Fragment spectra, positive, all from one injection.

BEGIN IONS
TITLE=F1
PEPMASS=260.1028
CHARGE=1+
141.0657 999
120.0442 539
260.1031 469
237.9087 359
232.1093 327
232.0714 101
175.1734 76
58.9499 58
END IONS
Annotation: Best ion formula, uncertain: C13H14N3O3+. It comes off at 1.5 min.
Assigned peaks: m/z 120.0442 C7H6NO+ (loss of C6H8N2O2); m/z 141.0657 C6H9N2O2+ (loss of C7H5NO); m/z 232.0714 C11H10N3O3+ (loss of C2H4); m/z 232.1093 C12H14N3O2+ (loss of CO); m/z 260.1031 precursor

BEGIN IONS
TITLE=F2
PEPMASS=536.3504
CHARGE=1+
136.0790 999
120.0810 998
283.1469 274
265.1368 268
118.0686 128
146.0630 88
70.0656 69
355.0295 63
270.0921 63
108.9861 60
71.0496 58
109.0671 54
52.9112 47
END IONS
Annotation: Best ion formula, uncertain: C29H50N3O4S+. Likely class: Carboxylic acids and derivatives. It comes off at 6.7 min.
Assigned peaks: m/z 70.0656 C4H8N+; m/z 71.0496 C4H7O+; m/z 108.9861 C4HN2S+; m/z 118.0686 C5H12NS+; m/z 120.0810 C8H10N+; m/z 136.0790 C5H14NOS+; m/z 146.0630 C6H12NOS+; m/z 265.1368 C14H21N2OS+

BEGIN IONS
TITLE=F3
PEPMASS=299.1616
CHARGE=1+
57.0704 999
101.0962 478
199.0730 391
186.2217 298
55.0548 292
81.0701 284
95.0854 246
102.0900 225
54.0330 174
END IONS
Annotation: [M+H]+ of C12H27O6P, probably Bis(2-butoxyethyl) hydrogen phosphate, CCCCOCCOP(=O)(O)OCCOCCCC. Likely class: Organic phosphoric acids and derivatives. It comes off at 6.6 min.
Possible structures for C12H27O6P [M+H]+ (probability): Bis(2-butoxyethyl) hydrogen phosphate, CCCCOCCOP(=O)(O)OCCOCCCC: 0.74; bis[2-(2-methylpropoxy)ethyl] hydrogen phosphate, CC(C)COCCOP(=O)(O)OCCOCC(C)C: 0.05; not listed: 0.21
Assigned peaks: m/z 55.0548 C4H7+; m/z 57.0704 C4H9+ (piece *CCCC); m/z 81.0701 C6H9+; m/z 95.0854 C7H11+; m/z 101.0962 C6H13O+ (piece *CCOCCCC); m/z 199.0730 C6H16O5P+ (piece *OP(=O)(O)OCCOCCCC)

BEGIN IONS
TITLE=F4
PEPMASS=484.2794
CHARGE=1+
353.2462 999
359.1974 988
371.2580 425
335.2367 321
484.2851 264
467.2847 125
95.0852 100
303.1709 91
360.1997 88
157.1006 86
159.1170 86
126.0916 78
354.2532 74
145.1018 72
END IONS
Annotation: Low-mass fragments fit 159.1170 C12H15+, 157.1006 C12H13+, 145.1018 C11H13+, 95.0852 C7H11+. Formula candidates: C27H38N3O5+, score 0.11; C25H43NO6P+, score 0.10. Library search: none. It comes off at 3.8 min.

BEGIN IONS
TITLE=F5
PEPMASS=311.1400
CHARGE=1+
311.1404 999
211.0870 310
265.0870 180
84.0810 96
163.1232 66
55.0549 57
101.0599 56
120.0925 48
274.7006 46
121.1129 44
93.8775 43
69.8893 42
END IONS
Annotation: Low-mass fragments fit 163.1232 C10H15N2+, 84.0810 C5H10N+, 55.0549 C4H7+. Formula candidates: C18H19N2O3+, score 0.29. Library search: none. It comes off at 2.9 min.

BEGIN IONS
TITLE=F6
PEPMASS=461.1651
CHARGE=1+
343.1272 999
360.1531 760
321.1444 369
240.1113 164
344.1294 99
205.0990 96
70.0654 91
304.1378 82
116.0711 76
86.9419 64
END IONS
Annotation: Best ion formula, uncertain: C24H26N2NaO6+. Another ion of the same compound would help confirm this. It comes off at 3.0 min.
Assigned peaks: m/z 70.0654 C4H8N+; m/z 116.0711 C5H10NO2+

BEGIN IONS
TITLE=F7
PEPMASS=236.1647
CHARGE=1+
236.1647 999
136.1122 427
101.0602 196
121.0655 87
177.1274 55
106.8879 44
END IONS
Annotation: Likely formula C14H21NO2 ([M+H]+, ion C14H22NO2+). It comes off at 2.5 min.
Assigned peaks: m/z 101.0602 C5H9O2+ (loss of C9H13N); m/z 121.0655 C8H9O+ (loss of C6H13NO); m/z 136.1122 C9H14N+ (loss of C5H8O2); m/z 177.1274 C12H17O+ (loss of C2H5NO); m/z 236.1647 precursor

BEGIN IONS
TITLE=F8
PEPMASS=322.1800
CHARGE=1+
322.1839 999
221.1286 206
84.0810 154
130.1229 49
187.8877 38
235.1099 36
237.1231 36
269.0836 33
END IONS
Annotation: Low-mass fragments fit 84.0810 C5H10N+. Formula candidates: C13H28N3O4S+, score 0.22. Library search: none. It comes off at 2.4 min.

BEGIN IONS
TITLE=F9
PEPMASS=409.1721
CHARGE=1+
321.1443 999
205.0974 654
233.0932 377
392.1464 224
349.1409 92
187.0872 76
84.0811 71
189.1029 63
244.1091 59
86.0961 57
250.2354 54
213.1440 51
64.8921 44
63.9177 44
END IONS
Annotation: Neutral losses: NH3 to 392.1464. Formula candidates: C18H25N4O7+, score 0.55; C21H26N2NaO5+, score 0.39. Assuming C18H25N4O7+: fragment formulas: 392.1464 C18H22N3O7+, 349.1409 C17H21N2O6+, 321.1443 C16H21N2O5+, 244.1091 C13H14N3O2+, 233.0932 C12H13N2O3+, 205.0974 C11H13N2O2+, 189.1029 C11H13N2O+, 187.0872 C11H11N2O+, 86.0961 C5H12N+, 84.0811 C5H10N+. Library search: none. It comes off at 2.8 min.

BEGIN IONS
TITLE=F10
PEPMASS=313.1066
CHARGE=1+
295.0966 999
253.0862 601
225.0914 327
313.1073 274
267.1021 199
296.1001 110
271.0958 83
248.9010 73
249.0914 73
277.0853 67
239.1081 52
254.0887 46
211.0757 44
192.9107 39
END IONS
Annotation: Likely formula C18H16O5 ([M+H]+, ion C18H17O5+). It comes off at 3.4 min.
Assigned peaks: m/z 211.0757 C14H11O2+ (loss of C4H6O3); m/z 225.0914 C15H13O2+ (loss of C3H4O3); m/z 239.1081 C16H15O2+ (loss of C2H2O3); m/z 249.0914 C17H13O2+ (loss of CH2O2 + H2O); m/z 253.0862 C16H13O3+ (loss of C2H4O2); m/z 267.1021 C17H15O3+ (loss of CH2O2); m/z 271.0958 C16H15O4+ (loss of C2H2O); m/z 277.0853 C18H13O3+ (loss of 2 H2O); m/z 295.0966 C18H15O4+ (loss of H2O); m/z 313.1073 precursor

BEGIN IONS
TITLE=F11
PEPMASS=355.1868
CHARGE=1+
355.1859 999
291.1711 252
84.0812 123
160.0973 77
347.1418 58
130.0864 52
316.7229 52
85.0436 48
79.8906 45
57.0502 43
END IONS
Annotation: Neutral losses: CH2O2 + H2O to 291.1711. Low-mass fragments fit 160.0973 C7H14NO3+, 84.0812 C5H10N+. No formula scored well. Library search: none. It comes off at 2.2 min.

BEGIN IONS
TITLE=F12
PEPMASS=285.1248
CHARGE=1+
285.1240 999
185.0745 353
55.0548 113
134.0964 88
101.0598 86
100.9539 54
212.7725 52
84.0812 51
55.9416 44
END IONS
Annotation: Low-mass fragments fit 134.0964 C9H12N+, 84.0812 C5H10N+, 55.0548 C4H7+. No formula scored well. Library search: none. It comes off at 2.1 min.

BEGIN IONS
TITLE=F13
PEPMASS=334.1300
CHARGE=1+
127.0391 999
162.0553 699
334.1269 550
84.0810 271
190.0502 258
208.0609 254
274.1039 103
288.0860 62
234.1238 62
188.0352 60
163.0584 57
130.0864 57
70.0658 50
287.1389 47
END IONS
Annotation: Low-mass fragments fit 84.0810 C5H10N+. Formula candidates: C17H20NO6+, score 0.23. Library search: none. It comes off at 2.3 min.

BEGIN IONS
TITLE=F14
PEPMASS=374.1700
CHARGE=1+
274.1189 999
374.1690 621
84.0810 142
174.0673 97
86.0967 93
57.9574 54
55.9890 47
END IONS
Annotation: Low-mass fragments fit 86.0967 C5H12N+, 84.0810 C5H10N+. Formula candidates: C19H24N3O5+, score 0.46; C15H30NNaO6P+, score 0.18. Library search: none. It comes off at 2.2 min.

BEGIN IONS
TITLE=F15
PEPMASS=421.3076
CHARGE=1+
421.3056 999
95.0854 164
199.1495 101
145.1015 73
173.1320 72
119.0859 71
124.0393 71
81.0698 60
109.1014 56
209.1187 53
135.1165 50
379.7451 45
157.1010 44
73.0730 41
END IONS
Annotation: Low-mass fragments fit 173.1320 C13H17+, 157.1010 C12H13+, 145.1015 C11H13+, 135.1165 C10H15+, 119.0859 C9H11+, 109.1014 C8H13+, 95.0854 C7H11+, 81.0698 C6H9+. Formula candidates: C24H41N2O4+, score 0.18. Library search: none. It comes off at 4.5 min.

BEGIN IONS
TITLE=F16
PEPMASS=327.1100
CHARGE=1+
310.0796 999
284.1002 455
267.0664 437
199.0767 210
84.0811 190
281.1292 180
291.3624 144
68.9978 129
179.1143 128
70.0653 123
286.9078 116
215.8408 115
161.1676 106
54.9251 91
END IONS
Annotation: Low-mass fragments fit 84.0811 C5H10N+, 70.0653 C4H8N+. No formula scored well. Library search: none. It comes off at 3.2 min.

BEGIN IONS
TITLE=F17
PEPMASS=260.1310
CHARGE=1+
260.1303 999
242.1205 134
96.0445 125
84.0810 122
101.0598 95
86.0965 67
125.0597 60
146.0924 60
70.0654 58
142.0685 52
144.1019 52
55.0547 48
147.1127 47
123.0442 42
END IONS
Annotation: Likely formula C12H21NO3S ([M+H]+, ion C12H22NO3S+). It comes off at 0.5 min.
Assigned peaks: m/z 55.0547 C4H7+; m/z 70.0654 C4H8N+ (loss of C8H14O3S); m/z 84.0810 C5H10N+ (loss of C7H12O3S); m/z 86.0965 C5H12N+ (loss of C7H10O3S); m/z 96.0445 C5H6NO+ (loss of C7H16O2S); m/z 101.0598 C5H9O2+ (loss of C7H13NOS); m/z 123.0442 C7H7O2+ (loss of C5H15NOS); m/z 125.0597 C7H9O2+ (loss of C5H13NOS); m/z 142.0685 C7H12NS+ (loss of C5H10O3); m/z 144.1019 C7H14NO2+ (loss of C5H8OS); m/z 242.1205 C12H20NO2S+ (loss of H2O); m/z 260.1303 precursor

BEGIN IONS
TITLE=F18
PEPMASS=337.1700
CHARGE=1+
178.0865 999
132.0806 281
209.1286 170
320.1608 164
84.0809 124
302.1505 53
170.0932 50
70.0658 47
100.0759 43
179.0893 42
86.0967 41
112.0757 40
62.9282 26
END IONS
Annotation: Low-mass fragments fit 132.0806 C9H10N+, 84.0809 C5H10N+. No formula scored well. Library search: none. It comes off at 2.6 min.

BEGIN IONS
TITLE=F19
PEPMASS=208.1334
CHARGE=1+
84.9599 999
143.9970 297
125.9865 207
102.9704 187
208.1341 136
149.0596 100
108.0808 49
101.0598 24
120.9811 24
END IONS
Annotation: Best ion formula, uncertain: C12H18NO2+. Much of the strong signal is not assigned to this ion. It comes off at 3.1 min.

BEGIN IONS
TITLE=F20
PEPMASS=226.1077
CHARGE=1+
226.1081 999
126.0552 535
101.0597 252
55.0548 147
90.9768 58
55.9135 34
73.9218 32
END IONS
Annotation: Best ion formula, uncertain: C11H16NO4+. It comes off at 2.5 min.
Possible structures for C11H15NO4 [M+H]+ (probability): 5-(3-hydroxy-2-methyl-4-oxo-1-pyridinyl)pentanoic acid, Cc1c(O)c(=O)ccn1CCCCC(=O)O: 0.35; not listed: 0.65
Assigned peaks: m/z 55.0548 C4H7+ (loss of C7H9NO4); m/z 101.0597 C5H9O2+ (loss of C6H7NO2); m/z 126.0552 C6H8NO2+ (loss of C5H8O2); m/z 226.1081 precursor

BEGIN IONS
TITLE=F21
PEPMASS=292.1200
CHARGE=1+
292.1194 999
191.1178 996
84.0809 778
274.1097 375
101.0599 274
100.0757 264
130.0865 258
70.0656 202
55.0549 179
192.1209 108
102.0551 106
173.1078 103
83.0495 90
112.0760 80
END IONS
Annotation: Neutral losses: H2O to 274.1097. Low-mass fragments fit 102.0551 C4H8NO2+, 84.0809 C5H10N+, 83.0495 C5H7O+, 70.0656 C4H8N+, 55.0549 C4H7+. Formula candidates: C14H19N3O2P+, score 0.64. If right, neutral C14H18N3O2P, [M+H]+. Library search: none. It comes off at 0.5 min.

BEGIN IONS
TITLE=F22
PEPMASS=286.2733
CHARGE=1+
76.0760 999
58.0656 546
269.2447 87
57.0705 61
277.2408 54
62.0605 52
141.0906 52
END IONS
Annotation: [M+H]+ of C17H35NO2; a weak lead is N-(2-hydroxypropyl)tetradecanamide, CCCCCCCCCCCCCC(=O)NCC(C)O or something close to it. Likely class: Fatty Acyls. It comes off at 6.7 min.
Possible structures for C17H35NO2 [M+H]+ (probability): N-(2-hydroxypropyl)tetradecanamide, CCCCCCCCCCCCCC(=O)NCC(C)O: 0.58; not listed: 0.42
Assigned peaks: m/z 57.0705 C4H9+; m/z 58.0656 C3H8N+; m/z 62.0605 C2H8NO+; m/z 76.0760 C3H10NO+; m/z 141.0906 C8H13O2+ (loss of C9H23N)

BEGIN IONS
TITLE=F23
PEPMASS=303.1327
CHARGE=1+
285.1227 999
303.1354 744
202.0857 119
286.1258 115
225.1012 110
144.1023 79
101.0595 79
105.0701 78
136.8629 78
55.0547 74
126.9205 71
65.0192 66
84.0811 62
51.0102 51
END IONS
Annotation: Best ion formula, uncertain: C16H19N2O4+. The call may need more than this one scan. It comes off at 1.1 min.
Assigned peaks: m/z 55.0547 C4H7+; m/z 84.0811 C5H10N+; m/z 101.0595 C5H9O2+; m/z 105.0701 C8H9+ (loss of C8H10N2O4); m/z 144.1023 C7H14NO2+ (loss of C9H5NO2); m/z 202.0857 C12H12NO2+ (loss of C4H7NO2); m/z 225.1012 C14H13N2O+ (loss of C2H6O3); m/z 285.1227 C16H17N2O3+ (loss of H2O); m/z 303.1354 precursor

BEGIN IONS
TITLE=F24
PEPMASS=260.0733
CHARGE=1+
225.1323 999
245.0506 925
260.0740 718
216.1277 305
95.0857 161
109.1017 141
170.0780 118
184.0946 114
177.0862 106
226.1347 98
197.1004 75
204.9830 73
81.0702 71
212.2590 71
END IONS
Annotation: Low-mass fragments fit 95.0857 C7H11+, 81.0702 C6H9+. No formula scored well. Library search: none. It comes off at 5.7 min.

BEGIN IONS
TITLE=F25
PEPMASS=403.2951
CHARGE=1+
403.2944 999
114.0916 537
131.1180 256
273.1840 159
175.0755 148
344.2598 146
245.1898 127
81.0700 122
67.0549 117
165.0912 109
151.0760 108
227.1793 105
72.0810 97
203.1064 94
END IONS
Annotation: Best ion formula, uncertain: C24H39N2O3+. It comes off at 5.3 min.
Assigned peaks: m/z 67.0549 C5H7+; m/z 72.0810 C4H10N+; m/z 81.0700 C6H9+; m/z 114.0916 C6H12NO+; m/z 131.1180 C6H15N2O+; m/z 151.0760 C9H11O2+; m/z 165.0912 C10H13O2+; m/z 175.0755 C11H11O2+; m/z 203.1064 C13H15O2+; m/z 227.1793 C17H23+ (loss of C7H16N2O3); m/z 245.1898 C17H25O+ (loss of C7H14N2O2); m/z 273.1840 C18H25O2+ (loss of C6H14N2O); m/z 344.2598 C22H34NO2+ (loss of C2H5NO); m/z 403.2944 precursor

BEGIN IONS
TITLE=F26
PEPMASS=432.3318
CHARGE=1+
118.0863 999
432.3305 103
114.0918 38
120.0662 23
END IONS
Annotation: Low-mass fragments fit 118.0863 C5H12NO2+. Formula candidates: C23H46NO6+, score 0.81. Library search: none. It comes off at 4.0 min.

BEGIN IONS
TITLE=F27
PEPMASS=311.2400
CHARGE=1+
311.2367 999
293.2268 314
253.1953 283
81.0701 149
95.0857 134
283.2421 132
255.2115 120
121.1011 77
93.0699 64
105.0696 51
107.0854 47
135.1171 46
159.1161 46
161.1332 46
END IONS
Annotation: Low-mass fragments fit 135.1171 C10H15+, 121.1011 C9H13+, 107.0854 C8H11+, 105.0696 C8H9+, 95.0857 C7H11+, 93.0699 C7H9+, 81.0701 C6H9+. No formula scored well. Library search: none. It comes off at 4.6 min.

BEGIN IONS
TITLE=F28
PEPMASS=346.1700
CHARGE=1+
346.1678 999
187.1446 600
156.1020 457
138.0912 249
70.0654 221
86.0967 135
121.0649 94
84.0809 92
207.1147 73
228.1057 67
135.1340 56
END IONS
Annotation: Low-mass fragments fit 86.0967 C5H12N+, 84.0809 C5H10N+, 70.0654 C4H8N+. No formula scored well. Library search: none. It comes off at 2.5 min.

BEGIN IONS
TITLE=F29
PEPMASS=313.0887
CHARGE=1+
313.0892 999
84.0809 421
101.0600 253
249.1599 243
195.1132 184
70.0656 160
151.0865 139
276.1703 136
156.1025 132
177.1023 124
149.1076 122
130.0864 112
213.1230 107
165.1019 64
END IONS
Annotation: Low-mass fragments fit 101.0600 C5H9O2+, 84.0809 C5H10N+, 70.0656 C4H8N+. No formula scored well. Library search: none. It comes off at 0.5 min.

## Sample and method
Sample origin: Rattus norvegicus
Mass spectrometer: Q Exactive
Preparation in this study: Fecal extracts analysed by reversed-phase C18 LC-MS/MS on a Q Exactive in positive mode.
This injection: material: feces; treatment: prebiotic diet
Dataset: ONR Primary - Rat - fecal
Repository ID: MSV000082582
